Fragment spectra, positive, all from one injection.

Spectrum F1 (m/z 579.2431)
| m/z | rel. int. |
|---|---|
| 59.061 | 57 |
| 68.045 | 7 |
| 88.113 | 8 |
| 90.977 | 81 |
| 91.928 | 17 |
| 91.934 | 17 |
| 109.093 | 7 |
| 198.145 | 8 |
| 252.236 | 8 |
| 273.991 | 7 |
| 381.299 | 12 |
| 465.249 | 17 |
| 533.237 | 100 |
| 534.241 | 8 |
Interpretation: Neutral losses: CH2O2 to 533.237. Fragments with one fitting formula: 88.113 C5H14N+, 59.061 C2H7N2+. No formula scored well. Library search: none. Retention time: 6.7 min.

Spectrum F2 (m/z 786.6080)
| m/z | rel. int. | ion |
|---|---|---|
| 59.061 | 4 |  |
| 60.082 | 3 |  |
| 86.097 | 19 | C5H12N+ |
| 91.931 | 16 |  |
| 99.000 | 3 |  |
| 125.000 | 12 | C2H6O4P+ |
| 133.035 | 4 |  |
| 161.030 | 31 |  |
| 162.030 | 7 |  |
| 184.074 | 100 | C5H15NO4P+ |
| 185.077 | 5 |  |
| 361.283 | 7 |  |
| 390.173 | 4 |  |
| 399.296 | 16 |  |
| 400.298 | 6 |  |
| 404.106 | 3 |  |
| 427.289 | 13 |  |
| 428.291 | 6 |  |
| 466.832 | 3 |  |
Interpretation: Ion formula probably C44H85NO8P+. Class: Glycerophospholipids. (p = 0.88). Retention time: 6.8 min.

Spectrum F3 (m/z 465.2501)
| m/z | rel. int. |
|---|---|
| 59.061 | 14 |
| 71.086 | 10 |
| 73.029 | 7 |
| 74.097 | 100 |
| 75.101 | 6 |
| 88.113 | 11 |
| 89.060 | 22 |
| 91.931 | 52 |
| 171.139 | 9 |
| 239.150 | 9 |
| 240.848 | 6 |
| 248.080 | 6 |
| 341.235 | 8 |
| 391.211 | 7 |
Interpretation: Fragments with one fitting formula: 89.060 C4H9O2+, 88.113 C5H14N+, 74.097 C4H12N+, 73.029 C3H5O2+, 71.086 C5H11+, 59.061 C2H7N2+. No formula scored well. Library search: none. Retention time: 6.8 min.

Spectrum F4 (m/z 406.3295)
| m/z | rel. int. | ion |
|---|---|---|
| 59.061 | 13 |  |
| 69.885 | 5 |  |
| 73.029 | 32 | C3H5O2+ |
| 89.060 | 5 |  |
| 91.931 | 10 |  |
| 102.129 | 11 | C6H16N+ |
| 148.129 | 6 |  |
| 205.922 | 6 |  |
| 360.325 | 30 | C22H43NNaO+ (CH2O2 lost) |
| 365.325 | 14 |  |
| 406.329 | 100 | C23H45NNaO3+ (precursor) |
Interpretation: Ion formula probably C23H45NNaO3+. Another ion of the same compound would help confirm this. (p = 0.89). Retention time: 6.8 min.

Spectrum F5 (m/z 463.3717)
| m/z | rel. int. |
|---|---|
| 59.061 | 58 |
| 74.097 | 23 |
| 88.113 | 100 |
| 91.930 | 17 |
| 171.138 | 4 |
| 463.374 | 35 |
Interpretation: Ion formula probably C27H52NaO4+. Another ion of the same compound would help confirm this. Much of the strong signal is not assigned to this ion. Retention time: 7.3 min.

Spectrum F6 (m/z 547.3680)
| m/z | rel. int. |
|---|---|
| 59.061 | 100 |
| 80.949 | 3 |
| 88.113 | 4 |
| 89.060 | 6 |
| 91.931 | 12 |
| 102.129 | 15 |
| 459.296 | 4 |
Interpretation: Fragments with one fitting formula: 102.129 C6H16N+, 89.060 C4H9O2+, 59.061 C2H7N2+. No formula scored well. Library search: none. Retention time: 7.5 min.

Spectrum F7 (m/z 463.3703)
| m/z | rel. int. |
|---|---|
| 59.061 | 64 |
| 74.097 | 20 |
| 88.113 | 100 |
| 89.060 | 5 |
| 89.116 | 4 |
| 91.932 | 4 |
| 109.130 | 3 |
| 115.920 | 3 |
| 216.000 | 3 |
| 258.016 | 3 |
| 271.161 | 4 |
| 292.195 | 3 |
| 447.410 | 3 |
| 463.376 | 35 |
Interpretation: Fragments with one fitting formula: 89.060 C4H9O2+, 88.113 C5H14N+, 74.097 C4H12N+, 59.061 C2H7N2+. Formula candidates: C31H47N2O+ (score 0.16, explains 54%). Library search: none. Retention time: 8.0 min.

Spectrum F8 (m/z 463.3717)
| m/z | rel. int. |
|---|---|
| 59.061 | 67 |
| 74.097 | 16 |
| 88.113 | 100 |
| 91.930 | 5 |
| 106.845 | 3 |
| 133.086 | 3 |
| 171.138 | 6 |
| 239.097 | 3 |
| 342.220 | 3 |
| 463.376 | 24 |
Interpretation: Ion formula probably C27H52NaO4+. Another ion of the same compound would help confirm this. Much of the strong signal is not assigned to this ion. Retention time: 8.4 min.

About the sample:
Sample origin: Homo sapiens
Mass spectrometer: Q-Exactive
Preparation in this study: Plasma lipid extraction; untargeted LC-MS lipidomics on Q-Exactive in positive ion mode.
Material: plasma
Clinical group: early-stage lung cancer
Method: positive mode LC-MS, Q-Exactive
Title: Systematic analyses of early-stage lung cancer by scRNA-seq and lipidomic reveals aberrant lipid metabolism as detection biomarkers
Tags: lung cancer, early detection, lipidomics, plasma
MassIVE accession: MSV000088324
